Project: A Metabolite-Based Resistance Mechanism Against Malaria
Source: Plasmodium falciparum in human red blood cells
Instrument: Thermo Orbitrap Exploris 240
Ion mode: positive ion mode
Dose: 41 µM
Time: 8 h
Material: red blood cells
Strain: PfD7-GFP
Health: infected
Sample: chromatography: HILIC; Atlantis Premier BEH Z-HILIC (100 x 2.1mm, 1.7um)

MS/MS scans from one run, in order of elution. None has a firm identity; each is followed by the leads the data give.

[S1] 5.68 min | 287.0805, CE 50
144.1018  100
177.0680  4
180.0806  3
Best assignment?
Ion formula probably C9H21O6P2+. A better scan would help confirm this. Much of the strong signal is not assigned to this ion. The spectrum may be mixed.

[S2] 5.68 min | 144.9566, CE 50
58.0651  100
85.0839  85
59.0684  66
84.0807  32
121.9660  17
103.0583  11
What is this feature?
Likely inorganic or metal-containing ion. A better scan would help confirm this. Estimated probability 0.78. The spectrum may be mixed.

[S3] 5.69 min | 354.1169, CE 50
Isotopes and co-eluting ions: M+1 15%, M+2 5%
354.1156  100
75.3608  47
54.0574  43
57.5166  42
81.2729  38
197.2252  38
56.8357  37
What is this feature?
Ion formula C12H21KN5O5+; adduct and structure open. This ion alone may not settle the call. Much of the strong signal is not assigned to this ion.

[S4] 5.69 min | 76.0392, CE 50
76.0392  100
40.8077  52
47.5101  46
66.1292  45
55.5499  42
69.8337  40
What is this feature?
Ion formula probably C2H6NO2+. A better scan would help confirm this. Much of the strong signal is not assigned to this ion.

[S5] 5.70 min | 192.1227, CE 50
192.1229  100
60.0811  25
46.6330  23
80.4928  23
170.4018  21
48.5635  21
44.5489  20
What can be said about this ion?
Ion formula C8H18NO4+; adduct and structure open. A better scan would help confirm this.

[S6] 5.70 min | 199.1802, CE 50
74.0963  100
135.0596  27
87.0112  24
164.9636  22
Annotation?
Ion C11H23N2O+, likely [M+H]+ of C11H22N2O; structure open. Estimated probability 0.80.
Structure candidates for C11H22N2O [M+H]+, most likely first: 1-butyl-3-cyclohexylurea, CCCCNC(=O)NC1CCCCC1 (15%); something else (85%)
Peaks: 74.0963 = C4H12N+

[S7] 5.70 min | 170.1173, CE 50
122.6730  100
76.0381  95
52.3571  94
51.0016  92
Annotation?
Ion formula C9H16NO2+; adduct and structure open. A better scan would help confirm this. Much of the strong signal is not assigned to this ion.

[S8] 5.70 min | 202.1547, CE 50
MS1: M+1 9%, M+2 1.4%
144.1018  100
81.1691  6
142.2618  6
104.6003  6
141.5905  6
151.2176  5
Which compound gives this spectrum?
Ion formula C9H20N3O2+; adduct and structure open. A better scan would help confirm this. Estimated probability 0.95.
Peaks: 144.1018 = C7H14NO2+

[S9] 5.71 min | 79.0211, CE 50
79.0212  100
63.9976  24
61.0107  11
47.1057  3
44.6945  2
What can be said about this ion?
C2H6OS, seen as [M+H]+; assigned to Dimethyl sulfoxide, C[S+](C)[O-]. Estimated probability 0.90.
Structure candidates for C2H6OS [M+H]+, most likely first: Dimethyl sulfoxide, C[S+](C)[O-] (90%); something else (10%)
Peaks: 79.0212 = C2H7OS+ (precursor); 61.0107 = C2H5S+

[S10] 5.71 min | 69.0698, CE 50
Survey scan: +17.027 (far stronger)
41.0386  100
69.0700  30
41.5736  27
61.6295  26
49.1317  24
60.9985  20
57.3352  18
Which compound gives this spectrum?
Ion formula probably C5H9+. Possibly formed in the source.

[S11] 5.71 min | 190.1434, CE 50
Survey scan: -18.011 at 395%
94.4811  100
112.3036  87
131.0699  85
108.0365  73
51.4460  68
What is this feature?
Ion formula C9H20NO3+; adduct and structure open. A better scan would help confirm this. Much of the strong signal is not assigned to this ion.

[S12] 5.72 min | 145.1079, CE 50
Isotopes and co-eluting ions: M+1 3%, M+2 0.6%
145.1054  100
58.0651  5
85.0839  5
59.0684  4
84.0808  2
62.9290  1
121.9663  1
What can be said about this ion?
No annotation.

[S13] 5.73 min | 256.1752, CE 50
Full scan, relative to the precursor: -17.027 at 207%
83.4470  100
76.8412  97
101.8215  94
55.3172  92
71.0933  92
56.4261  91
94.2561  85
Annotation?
Ion formula probably C10H26NO6+. This ion alone may not settle the call. Much of the strong signal is not assigned to this ion.

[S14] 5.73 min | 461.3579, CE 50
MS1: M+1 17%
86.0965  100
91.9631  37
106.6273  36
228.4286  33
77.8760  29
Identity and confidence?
Ion formula probably C24H49N2O6+. Much of the strong signal is not assigned to this ion.

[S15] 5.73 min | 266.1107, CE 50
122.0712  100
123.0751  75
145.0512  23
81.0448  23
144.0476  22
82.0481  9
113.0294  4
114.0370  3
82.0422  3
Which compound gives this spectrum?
Unknown. The spectrum may be mixed.
